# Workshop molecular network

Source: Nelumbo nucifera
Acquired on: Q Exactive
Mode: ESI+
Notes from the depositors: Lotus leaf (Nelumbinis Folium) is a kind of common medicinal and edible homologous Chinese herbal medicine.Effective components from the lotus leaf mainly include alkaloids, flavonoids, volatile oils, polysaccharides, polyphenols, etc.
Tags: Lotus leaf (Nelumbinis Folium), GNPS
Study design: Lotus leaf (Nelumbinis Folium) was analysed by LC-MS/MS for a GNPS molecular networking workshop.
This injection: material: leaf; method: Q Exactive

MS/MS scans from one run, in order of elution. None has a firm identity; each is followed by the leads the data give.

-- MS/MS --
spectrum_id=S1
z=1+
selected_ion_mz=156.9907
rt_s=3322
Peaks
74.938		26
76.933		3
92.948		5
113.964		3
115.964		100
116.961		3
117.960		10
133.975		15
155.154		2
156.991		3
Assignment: Likely inorganic or metal-containing ion.

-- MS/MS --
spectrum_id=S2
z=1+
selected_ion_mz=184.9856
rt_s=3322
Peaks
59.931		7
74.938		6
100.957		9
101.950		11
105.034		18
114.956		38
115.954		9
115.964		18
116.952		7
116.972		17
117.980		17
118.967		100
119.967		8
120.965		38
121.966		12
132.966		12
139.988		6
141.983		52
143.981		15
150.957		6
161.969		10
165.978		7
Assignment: Likely inorganic or metal-containing ion.

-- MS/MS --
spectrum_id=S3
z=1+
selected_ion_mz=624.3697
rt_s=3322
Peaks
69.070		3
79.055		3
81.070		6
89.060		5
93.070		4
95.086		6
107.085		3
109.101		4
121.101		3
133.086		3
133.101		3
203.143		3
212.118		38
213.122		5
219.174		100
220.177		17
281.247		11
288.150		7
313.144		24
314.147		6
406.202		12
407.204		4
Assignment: Fragments with one fitting formula: 95.086 C7H11+, 89.060 C4H9O2+, 81.070 C6H9+. Formula: undetermined. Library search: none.

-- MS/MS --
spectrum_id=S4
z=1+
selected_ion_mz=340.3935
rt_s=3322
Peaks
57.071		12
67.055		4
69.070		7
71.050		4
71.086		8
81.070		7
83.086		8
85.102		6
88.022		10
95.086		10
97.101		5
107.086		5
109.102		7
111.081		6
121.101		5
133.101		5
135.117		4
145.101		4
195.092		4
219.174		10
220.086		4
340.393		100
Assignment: Fragments with one fitting formula: 135.117 C10H15+, 133.101 C10H13+, 121.101 C9H13+, 111.081 C7H11O+, 109.102 C8H13+, 107.086 C8H11+, 97.101 C7H13+, 95.086 C7H11+, 85.102 C6H13+, 83.086 C6H11+, 81.070 C6H9+. Formula: undetermined. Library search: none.

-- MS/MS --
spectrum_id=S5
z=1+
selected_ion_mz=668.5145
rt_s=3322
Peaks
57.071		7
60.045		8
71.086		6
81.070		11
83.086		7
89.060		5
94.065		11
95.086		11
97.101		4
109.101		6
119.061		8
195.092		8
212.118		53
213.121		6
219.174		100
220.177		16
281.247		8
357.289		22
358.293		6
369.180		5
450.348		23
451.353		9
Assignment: Fragments with one fitting formula: 119.061 C7H7N2+, 109.101 C8H13+, 95.086 C7H11+, 94.065 C6H8N+, 89.060 C4H9O2+, 83.086 C6H11+, 81.070 C6H9+, 71.086 C5H11+. Formula: undetermined. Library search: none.

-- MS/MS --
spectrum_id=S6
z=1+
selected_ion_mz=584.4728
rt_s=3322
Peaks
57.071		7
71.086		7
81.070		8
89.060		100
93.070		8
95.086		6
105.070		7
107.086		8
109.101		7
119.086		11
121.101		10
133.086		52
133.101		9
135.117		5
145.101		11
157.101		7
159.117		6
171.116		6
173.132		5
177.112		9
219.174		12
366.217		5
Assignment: Likely formula C30H62O9 ([M+NH4]+, ion C30H66NO9+).
Fragment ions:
  57.071 C4H9+
  71.086 C5H11+
  81.070 C6H9+
  89.060 C4H9O2+
  93.070 C7H9+
  95.086 C7H11+
  105.070 C8H9+
  107.086 C8H11+
  109.101 C8H13+
  119.086 C9H11+
  121.101 C9H13+
  133.086 C6H13O3+
  133.101 C10H13+
  135.117 C10H15+
  145.101 C11H13+
  157.101 C12H13+
  159.117 C12H15+
  171.116 C13H15+
  173.132 C13H17+
  177.112 C8H17O4+
  219.174 C15H23O+
Ranked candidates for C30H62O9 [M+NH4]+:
  0.38 CCCCCCCCCCCCCCOCCOCCOCCOCCOCCOCCOCCOCCO
  0.03 CCCCCCCCOCCOCCOCCOCCOCCOCCOCCOCCOCCCCCC
  0.59 none of these

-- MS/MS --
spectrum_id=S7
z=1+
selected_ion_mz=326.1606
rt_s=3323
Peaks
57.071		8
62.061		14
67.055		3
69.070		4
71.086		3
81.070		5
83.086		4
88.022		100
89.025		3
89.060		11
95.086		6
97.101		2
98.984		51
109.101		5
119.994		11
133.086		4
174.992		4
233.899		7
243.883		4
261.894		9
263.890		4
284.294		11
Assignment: [M+H]+ of C17H27NOS2; a weak lead is CN(C)C(=S)Sc1cc(C(C)(C)C)c(O)c(C(C)(C)C)c1 or something close to it.
Fragment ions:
  57.071 C4H9+
  62.061 C2H8NO+
  69.070 C5H9+
  81.070 C6H9+
  88.022 C3H6NS+
  95.086 C7H11+
  109.101 C8H13+
  119.994 C3H6NS2+
Ranked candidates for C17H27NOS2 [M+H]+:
  0.28 CN(C)C(=S)Sc1cc(C(C)(C)C)c(O)c(C(C)(C)C)c1
  0.72 none of these

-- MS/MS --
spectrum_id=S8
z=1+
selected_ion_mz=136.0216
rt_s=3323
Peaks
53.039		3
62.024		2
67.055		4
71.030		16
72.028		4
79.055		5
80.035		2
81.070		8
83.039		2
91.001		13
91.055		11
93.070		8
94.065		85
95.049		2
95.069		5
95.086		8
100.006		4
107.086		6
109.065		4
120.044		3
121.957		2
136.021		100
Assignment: Ion formula probably C7H6NS+. The call may need more than this one scan. Some main peaks are unassigned, so the spectrum may be mixed.

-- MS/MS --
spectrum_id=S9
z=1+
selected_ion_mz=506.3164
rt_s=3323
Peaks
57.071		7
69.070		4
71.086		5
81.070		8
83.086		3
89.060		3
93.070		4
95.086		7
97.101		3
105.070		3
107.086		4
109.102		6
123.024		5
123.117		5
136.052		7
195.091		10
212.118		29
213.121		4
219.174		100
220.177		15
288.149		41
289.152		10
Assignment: Fragments with one fitting formula: 109.102 C8H13+, 95.086 C7H11+, 81.070 C6H9+. Formula: undetermined. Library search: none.

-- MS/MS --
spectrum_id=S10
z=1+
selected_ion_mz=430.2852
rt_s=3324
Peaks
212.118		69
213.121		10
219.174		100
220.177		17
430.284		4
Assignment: Ion formula probably C28H36N3O+.
Fragment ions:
  212.118 C13H14N3+
  219.174 C15H23O+
  430.284 precursor
Ranked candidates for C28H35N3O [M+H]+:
  0.13 CC(C)(C)c1cc(CNC(=Nc2ccccc2)Nc2ccccc2)cc(C(C)(C)C)c1O (in silico)
  0.87 none of these

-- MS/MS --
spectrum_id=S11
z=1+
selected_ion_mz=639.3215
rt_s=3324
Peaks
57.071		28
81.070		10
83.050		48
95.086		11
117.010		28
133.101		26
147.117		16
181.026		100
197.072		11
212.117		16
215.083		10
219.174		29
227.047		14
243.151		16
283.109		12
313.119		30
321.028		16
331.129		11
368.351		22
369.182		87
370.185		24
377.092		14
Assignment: Fragments with one fitting formula: 147.117 C11H15+, 95.086 C7H11+, 83.050 C5H7O+, 81.070 C6H9+. Formula: undetermined. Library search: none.

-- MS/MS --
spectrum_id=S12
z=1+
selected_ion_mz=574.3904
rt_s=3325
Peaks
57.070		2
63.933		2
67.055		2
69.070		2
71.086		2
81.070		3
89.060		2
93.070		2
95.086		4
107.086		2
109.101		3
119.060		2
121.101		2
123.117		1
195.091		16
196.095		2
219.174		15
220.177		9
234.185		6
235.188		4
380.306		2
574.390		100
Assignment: Fragments with one fitting formula: 123.117 C9H15+, 121.101 C9H13+, 119.060 C7H7N2+, 109.101 C8H13+, 107.086 C8H11+, 95.086 C7H11+, 93.070 C7H9+, 89.060 C4H9O2+, 81.070 C6H9+, 71.086 C5H11+, 69.070 C5H9+, 67.055 C5H7+. Formula: undetermined. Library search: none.

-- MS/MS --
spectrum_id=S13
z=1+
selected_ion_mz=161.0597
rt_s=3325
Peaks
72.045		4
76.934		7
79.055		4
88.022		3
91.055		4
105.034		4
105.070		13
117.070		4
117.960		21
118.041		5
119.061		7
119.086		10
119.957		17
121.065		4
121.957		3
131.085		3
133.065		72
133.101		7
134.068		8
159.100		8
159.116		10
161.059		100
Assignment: Ion formula probably C10H9O2+.

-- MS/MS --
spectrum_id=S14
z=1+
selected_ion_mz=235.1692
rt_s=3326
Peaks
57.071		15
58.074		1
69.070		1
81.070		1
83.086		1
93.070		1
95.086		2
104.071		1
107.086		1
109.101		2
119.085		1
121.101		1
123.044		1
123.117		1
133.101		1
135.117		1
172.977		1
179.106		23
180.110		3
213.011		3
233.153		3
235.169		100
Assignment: [M+H]+ of C15H22O2; a weak lead is 3,5-Ditert-butyl-4-hydroxybenzaldehyde, CC(C)(C)c1cc(C=O)cc(C(C)(C)C)c1O or something close to it.
Fragment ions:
  57.071 C4H9+
  69.070 C5H9+
  81.070 C6H9+
  83.086 C6H11+
  95.086 C7H11+
  107.086 C8H11+
  109.101 C8H13+
  121.101 C9H13+
  123.044 C7H7O2+
  135.117 C10H15+
  179.106 C11H15O2+ (loss of C4H8)
  235.169 precursor
Ranked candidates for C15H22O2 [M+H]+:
  0.42 3,5-Ditert-butyl-4-hydroxybenzaldehyde, CC(C)(C)c1cc(C=O)cc(C(C)(C)C)c1O
  0.06 3,5-Di-tert-butylsalicylaldehyde, CC(C)(C)c1cc(C=O)c(O)c(C(C)(C)C)c1
  0.52 none of these

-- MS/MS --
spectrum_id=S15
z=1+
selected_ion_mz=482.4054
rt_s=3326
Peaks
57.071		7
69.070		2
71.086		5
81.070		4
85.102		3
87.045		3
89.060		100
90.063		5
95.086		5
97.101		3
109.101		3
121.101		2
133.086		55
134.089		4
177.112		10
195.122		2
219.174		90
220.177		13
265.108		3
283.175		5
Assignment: Likely formula C25H52O7 ([M+NH4]+, ion C25H56NO7+). Class: Organooxygen compounds. This scan alone may not settle the call.
Fragment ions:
  57.071 C4H9+
  71.086 C5H11+
  95.086 C7H11+
  219.174 C15H23O+
  283.175 C12H27O7+
Ranked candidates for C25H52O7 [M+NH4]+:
  0.17 CCCCCCCCCCCCCOCCOCCOCCOCCOCCOCCO
  0.10 CCCCCCCCCCCC(C)OCCOCCOCCOCCOCCOCCO (in silico)
  0.03 CC(C)CCCCCCCCCCOCCOCCOCCOCCOCCOCCO
  0.70 none of these

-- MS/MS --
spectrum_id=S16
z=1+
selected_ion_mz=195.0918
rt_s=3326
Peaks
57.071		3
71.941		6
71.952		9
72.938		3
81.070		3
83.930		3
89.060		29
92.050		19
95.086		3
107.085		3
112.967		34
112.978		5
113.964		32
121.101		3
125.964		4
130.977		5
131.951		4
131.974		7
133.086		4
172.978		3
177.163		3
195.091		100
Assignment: Ion formula probably C13H11N2+. Possibly formed in the source.

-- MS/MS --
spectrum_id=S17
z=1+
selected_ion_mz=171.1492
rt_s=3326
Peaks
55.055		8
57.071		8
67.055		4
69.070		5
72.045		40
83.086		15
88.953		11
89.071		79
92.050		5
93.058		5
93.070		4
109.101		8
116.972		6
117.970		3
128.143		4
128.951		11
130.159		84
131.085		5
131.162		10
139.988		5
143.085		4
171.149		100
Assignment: [M+H]+ of C9H18N2O; best candidate, uncertain: 3-Cyclohexyl-1,1-dimethylurea, CN(C)C(=O)NC1CCCCC1.
Fragment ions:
  55.055 C4H7+
  57.071 C4H9+
  67.055 C5H7+
  69.070 C5H9+
  72.045 C3H6NO+ (loss of C6H13N)
  83.086 C6H11+ (loss of C3H8N2O)
  89.071 C3H9N2O+ (loss of C6H10)
  92.050 C6H6N+ (loss of C3H13NO)
  93.070 C7H9+ (loss of C2H10N2O)
  109.101 C8H13+ (loss of CH6N2O)
  128.143 C8H18N+ (loss of HNCO)
  171.149 precursor
Ranked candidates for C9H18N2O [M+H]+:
  0.50 3-Cyclohexyl-1,1-dimethylurea, CN(C)C(=O)NC1CCCCC1
  0.50 none of these

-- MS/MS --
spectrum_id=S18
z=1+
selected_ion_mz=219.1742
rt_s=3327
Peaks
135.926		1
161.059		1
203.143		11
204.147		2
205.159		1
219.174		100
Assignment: Likely formula C15H22O ([M+H]+, ion C15H23O+).
Fragment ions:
  203.143 C14H19O+ (loss of CH4)
  205.159 C14H21O+ (loss of CH2)
  219.174 precursor
Ranked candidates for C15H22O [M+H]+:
  0.15 3,4,4a,8,8-pentamethyl-6,7-dihydro-5H-naphthalen-2-one, CC1=C(C)C2(C)CCCC(C)(C)C2=CC1=O
  0.06 2,2,3,4,5,6,7-heptamethyl-4H-1-benzofuran, CC1=C2OC(C)(C)C(C)=C2C(C)C(C)=C1C
  0.79 none of these

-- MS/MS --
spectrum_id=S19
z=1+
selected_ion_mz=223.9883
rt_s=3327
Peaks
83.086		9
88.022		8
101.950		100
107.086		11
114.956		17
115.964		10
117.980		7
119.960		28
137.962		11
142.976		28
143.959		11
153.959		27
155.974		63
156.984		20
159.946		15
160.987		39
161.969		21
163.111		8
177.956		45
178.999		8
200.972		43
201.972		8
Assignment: Likely inorganic or metal-containing ion.

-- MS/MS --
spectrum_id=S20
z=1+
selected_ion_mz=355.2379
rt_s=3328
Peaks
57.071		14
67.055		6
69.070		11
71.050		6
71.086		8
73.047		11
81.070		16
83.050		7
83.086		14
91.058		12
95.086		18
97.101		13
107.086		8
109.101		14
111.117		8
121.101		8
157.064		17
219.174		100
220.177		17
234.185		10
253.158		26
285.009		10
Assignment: Likely formula C22H30N2O2 ([M+H]+, ion C22H31N2O2+). Class: Benzene and substituted derivatives. This scan alone may not settle the call.
Fragment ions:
  57.071 C4H9+
  67.055 C5H7+
  69.070 C5H9+
  71.050 C4H7O+
  71.086 C5H11+
  81.070 C6H9+
  83.050 C5H7O+
  83.086 C6H11+
  95.086 C7H11+
  97.101 C7H13+
  107.086 C8H11+
  109.101 C8H13+
  111.117 C8H15+
  121.101 C9H13+
  157.064 C11H9O+
  219.174 C15H23O+
  234.185 C15H24NO+
  253.158 C18H21O+
Ranked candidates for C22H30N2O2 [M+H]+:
  0.26 1-[(3,5-ditert-butyl-4-hydroxyphenyl)methyl]-3-phenylurea, CC(C)(C)c1cc(CNC(=O)Nc2ccccc2)cc(C(C)(C)C)c1O
  0.74 none of these

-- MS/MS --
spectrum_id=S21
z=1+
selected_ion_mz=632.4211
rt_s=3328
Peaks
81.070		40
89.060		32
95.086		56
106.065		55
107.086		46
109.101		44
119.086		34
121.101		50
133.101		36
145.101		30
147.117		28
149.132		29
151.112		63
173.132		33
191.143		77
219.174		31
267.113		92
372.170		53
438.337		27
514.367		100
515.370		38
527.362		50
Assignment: Fragments with one fitting formula: 173.132 C13H17+, 151.112 C10H15O+, 149.132 C11H17+, 147.117 C11H15+, 145.101 C11H13+, 133.101 C10H13+, 121.101 C9H13+, 119.086 C9H11+, 109.101 C8H13+, 107.086 C8H11+, 106.065 C7H8N+, 95.086 C7H11+, 89.060 C4H9O2+, 81.070 C6H9+. Commonly read as 89.060 (polyethylene glycol unit), though other structures fit. Formula: undetermined. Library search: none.

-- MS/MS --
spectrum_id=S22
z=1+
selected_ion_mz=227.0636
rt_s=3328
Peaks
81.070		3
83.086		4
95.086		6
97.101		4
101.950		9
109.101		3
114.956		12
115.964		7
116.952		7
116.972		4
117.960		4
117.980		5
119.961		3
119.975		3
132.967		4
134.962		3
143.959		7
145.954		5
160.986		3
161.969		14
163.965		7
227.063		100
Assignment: Formula: undetermined. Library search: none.
